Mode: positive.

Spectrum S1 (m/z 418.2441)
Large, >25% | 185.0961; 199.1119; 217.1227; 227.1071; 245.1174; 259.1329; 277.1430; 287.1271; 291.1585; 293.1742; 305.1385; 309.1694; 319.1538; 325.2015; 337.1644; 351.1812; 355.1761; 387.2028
Likely formula C20H32O8 ([M+NH4]+, ion C20H36NO8+). Eluted at 552 s.
Peaks:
- 387.2028 C19H31O8+ (loss of CH5N)
- 355.1761 C18H27O7+ (loss of C2H9NO)
- 351.1812 C19H27O6+ (loss of CH9NO2)
- 337.1644 C18H25O6+ (loss of C2H11NO2)
- 325.2015 C18H29O5+ (loss of C2H7NO3)
- 319.1538 C18H23O5+ (loss of C2H13NO3)
- 309.1694 C17H25O5+
- 305.1385 C17H21O5+
- 293.1742 C17H25O4+
- 291.1585 C17H23O4+
- 287.1271 C17H19O4+
- 227.1071 C15H15O2+
- 217.1227 C14H17O2+
- 199.1119 C14H15O+
- 185.0961 C13H13O+

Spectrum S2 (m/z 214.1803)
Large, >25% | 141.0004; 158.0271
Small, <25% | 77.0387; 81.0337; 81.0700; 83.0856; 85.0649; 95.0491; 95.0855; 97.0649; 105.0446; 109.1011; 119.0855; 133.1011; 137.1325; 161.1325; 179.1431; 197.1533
The ion is C12H24NO2+. Some main peaks are unassigned, so the spectrum may be mixed. Eluted at 515 s.

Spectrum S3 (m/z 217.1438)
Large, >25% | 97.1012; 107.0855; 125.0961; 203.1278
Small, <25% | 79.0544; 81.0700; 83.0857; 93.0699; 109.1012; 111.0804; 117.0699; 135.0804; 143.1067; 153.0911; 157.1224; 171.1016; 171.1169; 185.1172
[M+H]+ of C11H20O4, probably Dimethyl azelate, COC(=O)CCCCCCCC(=O)OC. Likely class: Fatty Acyls. Eluted at 556 s.
Chance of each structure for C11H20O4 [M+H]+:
- Dimethyl azelate, COC(=O)CCCCCCCC(=O)OC 71%
- 10-Methoxy-10-oxodecanoic acid, COC(=O)CCCCCCCCC(=O)O 4%
- something else 25%
Peaks:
- 203.1278 C10H19O4+ (loss of CH2)
- 171.1016 C9H15O3+ (loss of C2H6O)
- 157.1224 C9H17O2+ (piece *CCCCCCCC(=O)OC)
- 153.0911 C9H13O2+ (loss of C2H8O2)
- 135.0804 C9H11O+ (loss of C2H10O3)
- 125.0961 C8H13O+ (loss of C3H8O3)
- 107.0855 C8H11+
- 97.1012 C7H13+
- 93.0699 C7H9+
- 83.0857 C6H11+
- 81.0700 C6H9+
- 79.0544 C6H7+

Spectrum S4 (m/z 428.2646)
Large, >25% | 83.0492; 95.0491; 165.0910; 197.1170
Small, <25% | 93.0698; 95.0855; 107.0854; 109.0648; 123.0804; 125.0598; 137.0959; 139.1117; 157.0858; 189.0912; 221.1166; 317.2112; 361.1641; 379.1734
Likely formula C22H37NO7 ([M+H]+, ion C22H38NO7+). Eluted at 509 s.
Peaks:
- 317.2112 C20H29O3+
- 221.1166 C13H17O3+
- 197.1170 C11H17O3+
- 189.0912 C12H13O2+
- 165.0910 C10H13O2+
- 157.0858 C8H13O3+
- 139.1117 C9H15O+
- 137.0959 C9H13O+
- 125.0598 C7H9O2+
- 123.0804 C8H11O+
- 109.0648 C7H9O+
- 107.0854 C8H11+
- 95.0855 C7H11+
- 95.0491 C6H7O+
- 93.0698 C7H9+
- 83.0492 C5H7O+

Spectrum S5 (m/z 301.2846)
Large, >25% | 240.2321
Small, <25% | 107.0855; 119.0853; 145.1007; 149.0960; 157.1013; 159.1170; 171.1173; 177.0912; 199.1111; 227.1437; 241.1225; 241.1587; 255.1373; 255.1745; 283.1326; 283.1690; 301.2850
Likely formula C17H36N2O2 ([M+H]+, ion C17H37N2O2+). Eluted at 525 s.
Chance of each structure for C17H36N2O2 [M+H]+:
- lauramidopropyl dimethylamine oxide, CCCCCCCCCCCC(=O)NCCC[N+](C)(C)[O-] 49%
- something else 51%
Peaks:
- 301.2850 C17H37N2O2+ (precursor)
- 240.2321 C15H30NO+ (loss of C2H7NO)

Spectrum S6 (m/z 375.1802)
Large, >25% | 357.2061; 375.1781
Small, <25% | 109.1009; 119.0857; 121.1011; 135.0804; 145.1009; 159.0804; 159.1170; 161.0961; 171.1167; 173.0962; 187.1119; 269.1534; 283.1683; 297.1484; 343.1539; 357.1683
The ion is C21H27O6+. Eluted at 522 s.
Peaks:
- 375.1781 C21H27O6+ (precursor)
- 357.1683 C21H25O5+ (loss of H2O)
- 343.1539 C20H23O5+ (loss of CH4O)
- 297.1484 C19H21O3+ (loss of C2H6O3)
- 283.1683 C19H23O2+ (loss of C2H4O4)
- 269.1534 C18H21O2+
- 187.1119 C13H15O+
- 173.0962 C12H13O+
- 171.1167 C13H15+
- 161.0961 C11H13O+
- 159.1170 C12H15+
- 159.0804 C11H11O+
- 145.1009 C11H13+
- 135.0804 C9H11O+
- 121.1011 C9H13+
- 119.0857 C9H11+
- 109.1009 C8H13+

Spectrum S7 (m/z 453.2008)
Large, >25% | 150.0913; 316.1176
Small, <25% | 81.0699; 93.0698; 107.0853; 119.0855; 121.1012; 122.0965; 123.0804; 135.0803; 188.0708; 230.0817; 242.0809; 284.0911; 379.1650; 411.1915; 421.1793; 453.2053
Tentative composition C25H29N2O6+. Eluted at 514 s.
Peaks:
- 453.2053 C25H29N2O6+ (precursor)
- 411.1915 C23H27N2O5+ (loss of C2H2O)
- 379.1650 C22H23N2O4+ (loss of C3H6O2)
- 316.1176 C17H18NO5+
- 284.0911 C16H14NO4+
- 242.0809 C14H12NO3+
- 230.0817 C13H12NO3+
- 150.0913 C9H12NO+

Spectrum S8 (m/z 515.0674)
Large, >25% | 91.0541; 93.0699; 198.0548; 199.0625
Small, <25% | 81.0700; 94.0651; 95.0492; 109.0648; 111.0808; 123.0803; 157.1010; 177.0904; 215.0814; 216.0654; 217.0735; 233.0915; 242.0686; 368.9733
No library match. No formula scored well. Small ions: 157.1010 C12H13+, 111.0808 C7H11O+, 109.0648 C7H9O+, 95.0492 C6H7O+, 94.0651 C6H8N+, 93.0699 C7H9+, 91.0541 C7H7+, 81.0700 C6H9+. Commonly read as 91.0541 (benzyl or tropylium), though other structures fit. Eluted at 515 s.

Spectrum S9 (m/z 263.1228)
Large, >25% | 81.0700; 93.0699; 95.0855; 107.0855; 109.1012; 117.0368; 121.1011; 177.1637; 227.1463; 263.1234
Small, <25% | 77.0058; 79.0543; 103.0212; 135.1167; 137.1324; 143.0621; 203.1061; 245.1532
Tentative composition C13H24ClOS+. Eluted at 528 s.
Peaks:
- 263.1234 C13H24ClOS+ (precursor)
- 227.1463 C13H23OS+ (loss of HCl)
- 177.1637 C13H21+ (loss of H3ClOS)
- 143.0621 C8H12Cl+
- 137.1324 C10H17+
- 135.1167 C10H15+
- 121.1011 C9H13+
- 117.0368 C5H9OS+
- 109.1012 C8H13+
- 107.0855 C8H11+
- 103.0212 C4H7OS+
- 95.0855 C7H11+
- 93.0699 C7H9+
- 81.0700 C6H9+
- 79.0543 C6H7+
- 77.0058 C2H5OS+

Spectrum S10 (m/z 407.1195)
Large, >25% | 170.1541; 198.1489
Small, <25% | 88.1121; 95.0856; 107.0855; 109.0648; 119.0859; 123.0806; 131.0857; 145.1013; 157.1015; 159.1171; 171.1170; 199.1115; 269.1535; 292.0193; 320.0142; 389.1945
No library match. Candidate ion formulas, none certain: C20H24ClN2O3S+ (96% of fragment height). Small ions: 171.1170 C13H15+, 170.1541 C10H20NO+, 123.0806 C8H11O+, 119.0859 C9H11+, 107.0855 C8H11+, 88.1121 C5H14N+. Eluted at 543 s.

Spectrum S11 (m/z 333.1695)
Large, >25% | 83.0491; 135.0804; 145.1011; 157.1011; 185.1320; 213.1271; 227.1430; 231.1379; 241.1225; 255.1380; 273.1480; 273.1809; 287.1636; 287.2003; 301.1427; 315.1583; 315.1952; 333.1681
The ion is C19H25O5+. Eluted at 520 s.
Peaks:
- 333.1681 C19H25O5+ (precursor)
- 315.1583 C19H23O4+ (loss of H2O)
- 301.1427 C18H21O4+ (loss of CH4O)
- 287.1636 C18H23O3+ (loss of CH2O2)
- 273.1480 C17H21O3+ (loss of C2H4O2)
- 255.1380 C17H19O2+ (loss of C2H6O3)
- 241.1225 C16H17O2+ (loss of C3H8O3)
- 231.1379 C15H19O2+
- 227.1430 C16H19O+
- 213.1271 C15H17O+
- 185.1320 C14H17+
- 157.1011 C12H13+
- 145.1011 C11H13+
- 135.0804 C9H11O+
- 83.0491 C5H7O+

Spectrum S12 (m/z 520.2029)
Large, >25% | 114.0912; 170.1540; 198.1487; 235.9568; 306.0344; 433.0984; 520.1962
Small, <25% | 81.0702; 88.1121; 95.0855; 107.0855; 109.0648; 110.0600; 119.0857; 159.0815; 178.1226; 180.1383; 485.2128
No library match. No formula scored well. Small ions: 170.1540 C10H20NO+, 119.0857 C9H11+, 114.0912 C6H12NO+, 110.0600 C6H8NO+, 109.0648 C7H9O+, 107.0855 C8H11+, 95.0855 C7H11+, 88.1121 C5H14N+, 81.0702 C6H9+. Eluted at 500 s.

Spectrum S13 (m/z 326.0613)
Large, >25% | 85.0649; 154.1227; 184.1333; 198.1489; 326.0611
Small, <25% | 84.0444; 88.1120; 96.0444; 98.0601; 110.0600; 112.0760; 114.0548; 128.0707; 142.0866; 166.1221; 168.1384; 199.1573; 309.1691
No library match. No formula scored well. Small ions: 128.0707 C6H10NO2+, 98.0601 C5H8NO+, 96.0444 C5H6NO+, 88.1120 C5H14N+, 85.0649 C5H9O+. Eluted at 551 s.

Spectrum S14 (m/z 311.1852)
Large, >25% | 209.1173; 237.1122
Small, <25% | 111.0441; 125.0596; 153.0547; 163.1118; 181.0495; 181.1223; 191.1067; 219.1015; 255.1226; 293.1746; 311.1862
Likely formula C17H26O5 ([M+H]+, ion C17H27O5+). Eluted at 554 s.
Peaks:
- 311.1862 C17H27O5+ (precursor)
- 293.1746 C17H25O4+ (loss of H2O)
- 255.1226 C13H19O5+ (loss of C4H8)
- 237.1122 C13H17O4+ (loss of C4H10O)
- 209.1173 C12H17O3+
- 191.1067 C12H15O2+
- 181.0495 C9H9O4+
- 153.0547 C8H9O3+
- 111.0441 C6H7O2+

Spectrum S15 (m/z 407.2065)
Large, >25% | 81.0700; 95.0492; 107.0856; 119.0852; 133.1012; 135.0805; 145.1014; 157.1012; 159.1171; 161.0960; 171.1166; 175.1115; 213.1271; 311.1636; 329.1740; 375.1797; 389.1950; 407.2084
Likely formula C22H30O7 ([M+H]+, ion C22H31O7+). A better scan would help confirm this. Eluted at 526 s.
Peaks:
- 407.2084 C22H31O7+ (precursor)
- 389.1950 C22H29O6+ (loss of H2O)
- 375.1797 C21H27O6+ (loss of CH4O)
- 329.1740 C20H25O4+ (loss of C2H6O3)
- 311.1636 C20H23O3+ (loss of C2H8O4)
- 213.1271 C15H17O+
- 175.1115 C12H15O+
- 171.1166 C13H15+
- 161.0960 C11H13O+
- 159.1171 C12H15+
- 157.1012 C12H13+
- 145.1014 C11H13+
- 135.0805 C9H11O+
- 133.1012 C10H13+
- 119.0852 C9H11+
- 107.0856 C8H11+
- 95.0492 C6H7O+
- 81.0700 C6H9+

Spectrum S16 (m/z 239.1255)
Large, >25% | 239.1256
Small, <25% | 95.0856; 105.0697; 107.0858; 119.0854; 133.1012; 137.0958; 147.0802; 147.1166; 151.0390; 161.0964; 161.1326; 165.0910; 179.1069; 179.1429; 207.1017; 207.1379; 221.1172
Likely formula C11H20O4 ([M+Na]+, ion C11H20NaO4+). Eluted at 555 s.
Peaks:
- 239.1256 C11H20NaO4+ (precursor)
- 179.1069 C11H15O2+ (loss of H5NaO2)
- 165.0910 C10H13O2+ (loss of CH7NaO2)
- 161.0964 C11H13O+ (loss of H7NaO3)
- 147.1166 C11H15+ (loss of H5NaO4)
- 147.0802 C10H11O+ (loss of CH9NaO3)
- 137.0958 C9H13O+
- 133.1012 C10H13+
- 119.0854 C9H11+
- 107.0858 C8H11+
- 105.0697 C8H9+
- 95.0856 C7H11+

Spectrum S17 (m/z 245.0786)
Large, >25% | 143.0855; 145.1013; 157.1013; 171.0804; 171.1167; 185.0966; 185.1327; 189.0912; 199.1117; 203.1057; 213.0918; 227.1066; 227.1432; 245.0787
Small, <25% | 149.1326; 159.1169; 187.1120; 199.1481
Tentative composition C12H14NaO4+. Eluted at 538 s.

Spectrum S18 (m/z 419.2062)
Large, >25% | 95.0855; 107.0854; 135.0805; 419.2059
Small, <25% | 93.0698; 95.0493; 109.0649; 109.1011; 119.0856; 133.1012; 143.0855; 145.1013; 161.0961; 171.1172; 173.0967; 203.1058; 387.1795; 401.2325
Likely formula C23H30O7 ([M+H]+, ion C23H31O7+). Eluted at 541 s.
Peaks:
- 419.2059 C23H31O7+ (precursor)
- 387.1795 C22H27O6+ (loss of CH4O)
- 203.1058 C13H15O2+
- 173.0967 C12H13O+
- 171.1172 C13H15+
- 161.0961 C11H13O+
- 145.1013 C11H13+
- 143.0855 C11H11+
- 135.0805 C9H11O+
- 133.1012 C10H13+
- 119.0856 C9H11+
- 109.1011 C8H13+
- 109.0649 C7H9O+
- 107.0854 C8H11+
- 95.0855 C7H11+
- 95.0493 C6H7O+
- 93.0698 C7H9+

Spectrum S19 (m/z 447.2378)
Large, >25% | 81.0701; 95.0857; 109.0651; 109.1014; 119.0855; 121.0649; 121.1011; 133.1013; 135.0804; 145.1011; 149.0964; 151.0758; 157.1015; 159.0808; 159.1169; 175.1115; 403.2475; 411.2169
Likely formula C25H34O7 ([M+H]+, ion C25H35O7+). Eluted at 540 s.
Chance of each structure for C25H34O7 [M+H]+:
- Atranone B, COC1=C(C(C)C)C2CC=C(C)C3OC(C)(O)C4C(=O)OC(=C(C)CCC2(C)OC1=O)C34 20%
- Atranone U, COC1(C)OC2C(C)=CCC3=C(C(C)C)C(O)C(=O)OC3(C)CCC(C)=C3OC(=O)C1C32 16%
- C=C1C2CCC3(C)C(C(C)=O)OC(=O)CC13OC1CC(=O)C(C)(C)C(CC(=O)OC)C12C 6%
- something else 58%
Peaks:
- 411.2169 C25H31O5+ (loss of 2 H2O)
- 403.2475 C24H35O5+ (loss of CO2)
- 175.1115 C12H15O+
- 159.1169 C12H15+
- 159.0808 C11H11O+
- 157.1015 C12H13+
- 151.0758 C9H11O2+
- 149.0964 C10H13O+
- 145.1011 C11H13+
- 135.0804 C9H11O+
- 133.1013 C10H13+
- 121.1011 C9H13+
- 121.0649 C8H9O+
- 119.0855 C9H11+
- 109.1014 C8H13+
- 109.0651 C7H9O+
- 95.0857 C7H11+
- 81.0701 C6H9+

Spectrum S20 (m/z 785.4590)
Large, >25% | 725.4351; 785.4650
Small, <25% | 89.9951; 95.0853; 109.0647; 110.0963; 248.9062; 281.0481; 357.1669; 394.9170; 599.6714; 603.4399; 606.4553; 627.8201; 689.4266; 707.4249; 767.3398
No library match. No formula scored well. Neutral losses: C2H4O2 to 725.4351. Small ions: 110.0963 C7H12N+, 109.0647 C7H9O+, 95.0853 C7H11+. Eluted at 544 s.

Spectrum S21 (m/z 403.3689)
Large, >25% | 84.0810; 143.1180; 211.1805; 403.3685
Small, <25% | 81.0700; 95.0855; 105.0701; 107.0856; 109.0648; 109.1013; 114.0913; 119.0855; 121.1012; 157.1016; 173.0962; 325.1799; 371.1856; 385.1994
Likely formula C26H46N2O ([M+H]+, ion C26H47N2O+). Eluted at 550 s.
Peaks:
- 403.3685 C26H47N2O+ (precursor)
- 211.1805 C12H23N2O+
- 173.0962 C12H13O+
- 157.1016 C12H13+
- 143.1180 C7H15N2O+
- 121.1012 C9H13+
- 119.0855 C9H11+
- 114.0913 C6H12NO+
- 109.1013 C8H13+
- 109.0648 C7H9O+
- 107.0856 C8H11+
- 105.0701 C8H9+
- 95.0855 C7H11+
- 84.0810 C5H10N+
- 81.0700 C6H9+

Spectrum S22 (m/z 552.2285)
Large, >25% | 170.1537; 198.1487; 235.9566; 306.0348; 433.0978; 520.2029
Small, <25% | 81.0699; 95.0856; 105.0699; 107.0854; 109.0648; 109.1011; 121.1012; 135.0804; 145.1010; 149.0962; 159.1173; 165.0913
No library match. No formula scored well. Neutral losses: CH4O to 520.2029. Small ions: 159.1173 C12H15+, 149.0962 C10H13O+, 145.1010 C11H13+, 135.0804 C9H11O+, 121.1012 C9H13+, 109.1011 C8H13+, 109.0648 C7H9O+, 107.0854 C8H11+, 105.0699 C8H9+, 95.0856 C7H11+, 81.0699 C6H9+. Eluted at 500 s.

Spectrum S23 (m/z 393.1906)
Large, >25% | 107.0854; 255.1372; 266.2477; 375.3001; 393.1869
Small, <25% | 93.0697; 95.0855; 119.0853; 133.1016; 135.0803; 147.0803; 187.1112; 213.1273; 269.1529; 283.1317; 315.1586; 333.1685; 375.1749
Tentative composition C21H29O7+. Eluted at 512 s.
Peaks:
- 393.1869 C21H29O7+ (precursor)
- 333.1685 C19H25O5+ (loss of C2H4O2)
- 315.1586 C19H23O4+ (loss of C2H6O3)
- 283.1317 C18H19O3+
- 269.1529 C18H21O2+
- 255.1372 C17H19O2+
- 213.1273 C15H17O+
- 187.1112 C13H15O+
- 147.0803 C10H11O+
- 135.0803 C9H11O+
- 133.1016 C10H13+
- 119.0853 C9H11+
- 107.0854 C8H11+
- 95.0855 C7H11+
- 93.0697 C7H9+

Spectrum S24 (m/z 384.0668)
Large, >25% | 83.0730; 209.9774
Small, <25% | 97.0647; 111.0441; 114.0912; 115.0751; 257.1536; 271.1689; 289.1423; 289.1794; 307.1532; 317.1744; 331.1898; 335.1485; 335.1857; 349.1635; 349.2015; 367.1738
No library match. No formula scored well. Small ions: 111.0441 C6H7O2+, 97.0647 C6H9O+. Eluted at 508 s.

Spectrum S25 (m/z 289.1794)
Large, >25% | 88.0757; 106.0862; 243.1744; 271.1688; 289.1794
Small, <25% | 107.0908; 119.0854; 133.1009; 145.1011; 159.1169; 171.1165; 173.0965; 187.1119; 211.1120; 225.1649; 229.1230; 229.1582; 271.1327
The ion is C18H25O3+. Eluted at 534 s.
Peaks:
- 289.1794 C18H25O3+ (precursor)
- 271.1688 C18H23O2+ (loss of H2O)
- 243.1744 C17H23O+ (loss of CH2O2)
- 229.1582 C16H21O+ (loss of C2H4O2)
- 229.1230 C15H17O2+ (loss of C3H8O)
- 211.1120 C15H15O+ (loss of C3H10O2)
- 187.1119 C13H15O+
- 173.0965 C12H13O+
- 171.1165 C13H15+
- 159.1169 C12H15+
- 145.1011 C11H13+
- 133.1009 C10H13+
- 119.0854 C9H11+

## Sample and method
Source given for the study: environmental samples
MS platform: Q Exactive
Material: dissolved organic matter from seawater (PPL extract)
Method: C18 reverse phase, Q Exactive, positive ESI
Extract: solid phase extraction (PPL), methanol
Study: Lab ETNP 2017 and 2018
Keywords: DOM, marine metabolomes
